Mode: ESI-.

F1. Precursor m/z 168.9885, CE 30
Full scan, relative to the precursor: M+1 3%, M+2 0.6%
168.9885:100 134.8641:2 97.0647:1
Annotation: Likely inorganic or metal-containing ion. This scan alone may not settle the call. It comes off at 0.9 min.

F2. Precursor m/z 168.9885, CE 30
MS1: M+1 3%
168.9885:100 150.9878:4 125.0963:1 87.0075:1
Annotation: Likely inorganic or metal-containing ion. This scan alone may not settle the call. It comes off at 1.6 min.

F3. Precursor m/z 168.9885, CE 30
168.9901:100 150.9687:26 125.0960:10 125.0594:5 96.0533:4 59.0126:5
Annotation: Likely inorganic or metal-containing ion. This scan alone may not settle the call. It comes off at 7.1 min.

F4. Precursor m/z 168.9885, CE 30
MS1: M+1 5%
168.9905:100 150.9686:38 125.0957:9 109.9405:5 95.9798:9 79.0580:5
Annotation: Likely inorganic or metal-containing ion. It comes off at 7.7 min.

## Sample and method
Source: Homo sapiens
MS platform: Thermo Q Exactive Plus Orbitrap
Method: HILIC amide, negative mode, 1,2-13C-glucose labelling
Material: cell culture medium
Time: end of labelling (14.5 h)
Treatment: KEAP1 inhibitor
Strain: H441
Genotype: wild type
Project: NRF2 supports non-small cell lung cancer growth independently of CBP/p300-enhanced glutathione synthesis: Using 1,2-13C-glucose to measure PPP Flux in A549 cells (Part 3 of 3)
Repository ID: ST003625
